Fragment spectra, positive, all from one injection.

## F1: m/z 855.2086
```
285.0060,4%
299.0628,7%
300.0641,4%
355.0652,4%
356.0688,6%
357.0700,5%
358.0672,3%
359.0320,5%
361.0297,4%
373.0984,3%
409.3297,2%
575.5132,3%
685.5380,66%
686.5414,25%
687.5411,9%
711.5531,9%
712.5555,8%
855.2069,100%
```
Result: Reads as siloxane background ion. This scan alone may not settle the call. RT 653 s.

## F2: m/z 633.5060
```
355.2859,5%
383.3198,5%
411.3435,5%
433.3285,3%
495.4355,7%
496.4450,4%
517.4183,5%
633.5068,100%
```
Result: Ion formula C37H70NaO6+; adduct and structure open. This scan alone may not settle the call. RT 575 s.

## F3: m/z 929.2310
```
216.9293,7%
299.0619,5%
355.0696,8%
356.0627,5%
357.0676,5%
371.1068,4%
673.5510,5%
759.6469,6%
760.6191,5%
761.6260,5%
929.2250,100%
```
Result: Reads as siloxane background ion. This scan alone may not settle the call. RT 681 s.

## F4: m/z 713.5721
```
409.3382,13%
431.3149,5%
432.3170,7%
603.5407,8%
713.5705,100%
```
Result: Ion formula probably C43H78NaO6+. This scan alone may not settle the call. RT 743 s.

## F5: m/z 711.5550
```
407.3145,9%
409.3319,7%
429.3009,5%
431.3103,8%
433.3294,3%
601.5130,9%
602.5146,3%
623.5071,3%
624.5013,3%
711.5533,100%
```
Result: Ion formula probably C43H76NaO6+. This scan alone may not settle the call. RT 649 s.

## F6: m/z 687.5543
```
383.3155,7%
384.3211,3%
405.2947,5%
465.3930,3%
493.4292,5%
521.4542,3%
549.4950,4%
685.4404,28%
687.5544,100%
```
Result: Ion formula C41H76NaO6+; adduct and structure open. RT 723 s.

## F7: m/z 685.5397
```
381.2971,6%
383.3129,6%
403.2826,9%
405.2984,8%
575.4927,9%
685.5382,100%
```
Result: Ion formula probably C41H74NaO6+. RT 634 s.
Annotated peaks: 381.2971 = C21H42NaO4+ | 383.3129 = C21H44NaO4+ | 685.5382 = C41H74NaO6+ precursor

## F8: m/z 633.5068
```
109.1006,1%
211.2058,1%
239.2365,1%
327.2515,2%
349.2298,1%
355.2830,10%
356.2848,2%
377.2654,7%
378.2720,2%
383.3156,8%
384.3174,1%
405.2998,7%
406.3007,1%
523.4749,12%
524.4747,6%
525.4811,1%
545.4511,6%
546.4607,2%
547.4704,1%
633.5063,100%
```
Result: Ion formula C37H70NaO6+; adduct and structure open. RT 616 s.

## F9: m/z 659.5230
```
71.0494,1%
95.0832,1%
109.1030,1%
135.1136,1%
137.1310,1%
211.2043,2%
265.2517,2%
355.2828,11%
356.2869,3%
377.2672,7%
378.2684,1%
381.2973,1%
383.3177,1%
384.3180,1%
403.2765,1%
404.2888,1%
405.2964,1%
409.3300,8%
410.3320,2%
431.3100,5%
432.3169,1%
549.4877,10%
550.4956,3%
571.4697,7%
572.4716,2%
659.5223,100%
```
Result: Ion formula probably C39H72NaO6+. RT 630 s.
Annotated peaks: 71.0494 = C4H7O+ | 265.2517 = C18H33O+ | 381.2973 = C21H42NaO4+ | 405.2964 = C23H42NaO4+ | 659.5223 = C39H72NaO6+ precursor

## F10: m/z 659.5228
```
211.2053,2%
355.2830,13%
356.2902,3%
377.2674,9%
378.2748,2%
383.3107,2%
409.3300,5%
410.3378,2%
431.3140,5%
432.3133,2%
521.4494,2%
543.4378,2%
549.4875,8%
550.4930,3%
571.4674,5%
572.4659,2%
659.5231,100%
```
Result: Ion formula probably C39H72NaO6+. RT 619 s.
Annotated peaks: 211.2053 = C14H27O+ | 431.3140 = C25H44NaO4+ | 543.4378 = C33H60NaO4+ | 571.4674 = C35H64NaO4+ loss of C4H8O2 | 659.5231 = C39H72NaO6+ precursor

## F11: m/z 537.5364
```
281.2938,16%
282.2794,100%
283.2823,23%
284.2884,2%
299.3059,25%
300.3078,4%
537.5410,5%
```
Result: Tentatively N-[2-(hexadecanoylamino)ethyl]hexadecanamide, CCCCCCCCCCCCCCCC(=O)NCCNC(=O)CCCCCCCCCCCCCCC or a related isomer (C34H68N2O2, [M+H]+). Likely class: Fatty Acyls. RT 715 s.
Chance of each structure for C34H68N2O2 [M+H]+: 68% N-[2-(hexadecanoylamino)ethyl]hexadecanamide, CCCCCCCCCCCCCCCC(=O)NCCNC(=O)CCCCCCCCCCCCCCC | 32% not listed
Annotated peaks: 282.2794 = C18H36NO+ | 299.3059 = C18H39N2O+ | 537.5410 = C34H69N2O2+ precursor

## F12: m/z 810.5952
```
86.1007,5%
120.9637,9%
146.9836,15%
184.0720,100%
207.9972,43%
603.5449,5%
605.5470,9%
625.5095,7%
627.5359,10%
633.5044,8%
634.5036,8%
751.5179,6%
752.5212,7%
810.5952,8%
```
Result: Ion formula probably C44H86NNaO8P+. This scan alone may not settle the call. RT 578 s.

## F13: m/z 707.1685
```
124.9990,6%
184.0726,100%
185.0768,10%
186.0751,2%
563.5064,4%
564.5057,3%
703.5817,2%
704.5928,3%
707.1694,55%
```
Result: Reads as siloxane background ion. This scan alone may not settle the call. RT 601 s.

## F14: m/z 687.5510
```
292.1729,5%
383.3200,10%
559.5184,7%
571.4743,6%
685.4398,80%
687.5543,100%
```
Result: Ion formula probably C41H76NaO6+. This scan alone may not settle the call. RT 718 s.

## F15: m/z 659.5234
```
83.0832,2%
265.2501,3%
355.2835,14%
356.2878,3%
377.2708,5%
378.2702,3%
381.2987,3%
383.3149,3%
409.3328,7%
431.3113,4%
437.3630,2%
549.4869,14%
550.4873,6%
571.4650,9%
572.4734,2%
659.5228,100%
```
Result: Ion formula probably C39H72NaO6+. RT 621 s.
Annotated peaks: 265.2501 = C16H34NaO+ | 409.3328 = C25H45O4+ | 431.3113 = C25H44NaO4+ | 437.3630 = C27H49O4+ | 659.5228 = C39H72NaO6+ precursor

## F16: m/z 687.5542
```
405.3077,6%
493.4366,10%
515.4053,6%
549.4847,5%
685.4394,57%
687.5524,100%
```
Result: Ion formula probably C41H76NaO6+. RT 719 s.

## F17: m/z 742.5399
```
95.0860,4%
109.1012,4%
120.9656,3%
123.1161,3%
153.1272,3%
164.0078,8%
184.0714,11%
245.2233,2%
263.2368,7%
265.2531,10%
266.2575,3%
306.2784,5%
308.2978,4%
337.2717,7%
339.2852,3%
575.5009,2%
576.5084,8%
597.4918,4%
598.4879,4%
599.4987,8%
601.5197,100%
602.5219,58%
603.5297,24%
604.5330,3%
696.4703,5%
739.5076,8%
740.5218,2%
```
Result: Ion formula C41H77NO8P+; adduct and structure open. Likely class: Glycerophospholipids. This scan alone may not settle the call. RT 585 s.
Annotated peaks: 263.2368 = C18H31O+ | 265.2531 = C18H33O+ | 306.2784 = C20H36NO+ | 601.5197 = C39H69O4+

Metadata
MS platform: maXis
Method: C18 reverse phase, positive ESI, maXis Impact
Run type: blank
Study: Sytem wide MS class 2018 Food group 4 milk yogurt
